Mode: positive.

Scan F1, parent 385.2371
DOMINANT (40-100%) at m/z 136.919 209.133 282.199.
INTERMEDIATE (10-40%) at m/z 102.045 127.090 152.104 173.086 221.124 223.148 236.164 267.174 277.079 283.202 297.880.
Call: [M+H]+ of C24H32O4; best candidate, uncertain: Megestrol acetate, CC(=O)OC1(C(C)=O)CCC2C3C=C(C)C4=CC(=O)CCC4(C)C3CCC21C. Much of the strong signal is not assigned to this ion. tR 336 s.

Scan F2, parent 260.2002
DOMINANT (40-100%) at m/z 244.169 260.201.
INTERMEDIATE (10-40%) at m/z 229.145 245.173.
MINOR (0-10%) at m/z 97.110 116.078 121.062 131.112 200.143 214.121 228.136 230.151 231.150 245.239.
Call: Best ion formula, uncertain: C17H26NO+. Confidence 0.59. tR 404 s.
Fragment ions: 200.143 = C14H18N+ (loss of C3H8O); 230.151 = C15H20NO+ (loss of C2H6); 244.169 = C16H22NO+ (loss of CH4); 260.201 = precursor

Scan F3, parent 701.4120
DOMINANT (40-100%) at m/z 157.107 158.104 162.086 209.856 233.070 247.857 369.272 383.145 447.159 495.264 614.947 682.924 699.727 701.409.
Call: Best ion formula, uncertain: C42H63KO4P+. Another ion of the same compound would help confirm this. Much of the strong signal is not assigned to this ion. tR 394 s.

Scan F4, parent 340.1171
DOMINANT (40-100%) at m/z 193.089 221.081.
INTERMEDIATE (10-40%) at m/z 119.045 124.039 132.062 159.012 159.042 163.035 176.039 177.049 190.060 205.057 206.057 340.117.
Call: [M+Na]+ of C17H19NO5, probably Piperlongumine, COc1cc(C=CC(=O)N2CCC=CC2=O)cc(OC)c1OC. Class: Cinnamic acids and derivatives. Another ion of the same compound would help confirm this. Confidence 0.82. tR 271 s.
Fragment ions: 119.045 = C6H8NaO+; 124.039 = C6H6NO2+; 163.035 = C7H8NaO3+ (loss of C10H11NO2); 206.057 = C12H9NNaO+ (loss of C5H10O4); 221.081 = C12H13O4+ (loss of C5H6NNaO); 340.117 = precursor

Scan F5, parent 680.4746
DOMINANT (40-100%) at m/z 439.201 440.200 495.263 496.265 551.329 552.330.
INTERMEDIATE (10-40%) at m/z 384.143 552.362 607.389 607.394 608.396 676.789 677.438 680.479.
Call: Best ion formula, uncertain: C42H67NO4P+. A better scan would help confirm this. Confidence 0.80. tR 460 s.
Fragment ions: 439.201 = C26H32O4P+; 440.200 = C25H31NO4P+; 495.263 = C30H40O4P+ (loss of C12H27N); 551.329 = C34H48O4P+ (loss of C8H19N); 552.362 = C34H51NO3P+ (loss of C8H16O); 607.389 = C38H56O4P+ (loss of C4H11N); 607.394 = C38H56O4P+ (loss of C4H11N); 680.479 = precursor

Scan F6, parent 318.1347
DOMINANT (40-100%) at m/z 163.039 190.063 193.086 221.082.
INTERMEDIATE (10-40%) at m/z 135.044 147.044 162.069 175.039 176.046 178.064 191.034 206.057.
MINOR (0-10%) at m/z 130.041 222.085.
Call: [M+H]+ of C17H19NO5, probably Piperlongumine, COc1cc(C=CC(=O)N2CCC=CC2=O)cc(OC)c1OC. Confidence 0.85. tR 272 s.
Possible structures for C17H19NO5 [M+H]+ (probability): 0.85 Piperlongumine, COc1cc(C=CC(=O)N2CCC=CC2=O)cc(OC)c1OC; 0.15 other
Fragment ions: 135.044 = C8H7O2+ (loss of C9H13NO3); 147.044 = C9H7O2+ coumaroyl acylium; 163.039 = C9H7O3+ caffeoyl acylium; 175.039 = C10H7O3+ (loss of C7H13NO2); 190.063 = C14H8N+ (loss of C3H12O5); 191.034 = C10H7O4+ (loss of C7H13NO); 193.086 = C11H13O3+ (loss of C6H7NO2); 221.082 = C12H13O4+ (loss of C5H7NO)

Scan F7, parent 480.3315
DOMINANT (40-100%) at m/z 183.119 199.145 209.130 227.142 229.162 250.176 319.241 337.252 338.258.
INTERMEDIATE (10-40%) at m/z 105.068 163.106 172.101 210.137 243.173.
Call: Tentatively Ala-CA, CC(NC(=O)CCC(C)C1CCC2C3C(O)CC4CC(O)CCC4(C)C3CC(O)C12C)C(=O)O or a related isomer (C27H45NO6, [M+H]+). Class: Steroids and steroid derivatives. Confidence 0.58. tR 277 s.
Possible structures for C27H45NO6 [M+H]+ (probability): 0.15 Ala-CA, CC(NC(=O)CCC(C)C1CCC2C3C(O)CC4CC(O)CCC4(C)C3CC(O)C12C)C(=O)O; 0.08 Cholylsarcosine, CC(CCC(=O)N(C)CC(=O)O)C1CCC2C3C(O)CC4CC(O)CCC4(C)C3CC(O)C12C; 0.03 CC(CCC(=O)NCCC(=O)O)C1CCC2C3C(O)CC4CC(O)CCC4(C)C3CC(O)C12C; 0.74 other
Fragment ions: 105.068 = C8H9+; 209.130 = C16H17+; 227.142 = C16H19O+; 243.173 = C17H23O+; 319.241 = C24H31+ (loss of C3H15NO6); 337.252 = C24H33O+ (loss of C3H13NO5)

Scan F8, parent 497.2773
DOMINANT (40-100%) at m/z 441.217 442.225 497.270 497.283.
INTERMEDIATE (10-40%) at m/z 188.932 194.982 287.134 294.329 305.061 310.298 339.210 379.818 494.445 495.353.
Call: Best ion formula, uncertain: C28H43NaO4P+. Another ion of the same compound would help confirm this. tR 450 s.

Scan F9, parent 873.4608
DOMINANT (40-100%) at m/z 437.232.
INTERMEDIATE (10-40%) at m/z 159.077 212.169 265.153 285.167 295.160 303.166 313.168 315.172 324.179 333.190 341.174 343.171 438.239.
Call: [2M+H]+ of C24H33FO6; best candidate, uncertain: flurandrenolide, CC1(C)OC2CC3C4CC(F)C5=CC(=O)CCC5(C)C4C(O)CC3(C)C2(C(=O)CO)O1. Another ion of the same compound would help confirm this. Confidence 0.55. tR 268 s.
Fragment ions: 313.168 = C13H26FO7+

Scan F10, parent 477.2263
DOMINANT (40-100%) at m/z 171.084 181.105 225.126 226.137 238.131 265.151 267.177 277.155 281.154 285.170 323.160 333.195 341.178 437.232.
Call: Tentatively Loperamide, CN(C)C(=O)C(CCN1CCC(O)(c2ccc(Cl)cc2)CC1)(c1ccccc1)c1ccccc1 or a related isomer (C29H33ClN2O2, [M+H]+). A better scan would help confirm this. Confidence 0.69. tR 266 s.
Possible structures for C29H33ClN2O2 [M+H]+ (probability): 0.36 Loperamide, CN(C)C(=O)C(CCN1CCC(O)(c2ccc(Cl)cc2)CC1)(c1ccccc1)c1ccccc1; 0.64 other
Fragment ions: 225.126 = C16H17O+; 226.137 = C13H21ClN+; 277.155 = C20H21O+; 281.154 = C19H21O2+ (loss of C10H13ClN2); 285.170 = C15H26ClN2O+ (loss of C14H8O); 341.178 = C21H26ClN2+ (loss of C8H8O2)

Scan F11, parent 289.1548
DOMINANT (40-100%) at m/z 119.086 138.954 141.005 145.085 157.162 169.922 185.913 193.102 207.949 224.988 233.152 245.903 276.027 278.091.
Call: Best ion formula, uncertain: C12H27NaO4P+. Another ion of the same compound would help confirm this. Much of the strong signal is not assigned to this ion. tR 341 s.

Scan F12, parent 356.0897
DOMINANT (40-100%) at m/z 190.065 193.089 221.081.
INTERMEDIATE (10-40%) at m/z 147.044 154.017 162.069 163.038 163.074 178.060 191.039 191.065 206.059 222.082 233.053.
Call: [M+K]+ of C17H19NO5; best candidate, uncertain: Piperlongumine, COc1cc(C=CC(=O)N2CCC=CC2=O)cc(OC)c1OC. Confidence 0.58. tR 273 s.
Possible structures for C17H19NO5 [M+K]+ (probability): 0.58 Piperlongumine, COc1cc(C=CC(=O)N2CCC=CC2=O)cc(OC)c1OC; 0.42 other
Fragment ions: 147.044 = C9H7O2+; 162.069 = C8H13KN+ (loss of C9H6O5); 163.038 = C9H7O3+ (loss of C8H12KNO2); 163.074 = C10H11O2+ (loss of C7H8KNO3); 190.065 = C14H8N+ (loss of C3H11KO5); 221.081 = C12H13O4+ (loss of C5H6KNO)

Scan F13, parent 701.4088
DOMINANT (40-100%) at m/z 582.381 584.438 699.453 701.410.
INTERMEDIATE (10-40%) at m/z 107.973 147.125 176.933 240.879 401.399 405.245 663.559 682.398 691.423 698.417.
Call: Best ion formula, uncertain: C42H63KO4P+. Another ion of the same compound would help confirm this. tR 428 s.

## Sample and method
Mass spectrometer: maXis
Dose: 10 µM
Extract: methanol
Run type: standard
Study: NIH Pharmacologically Active Library
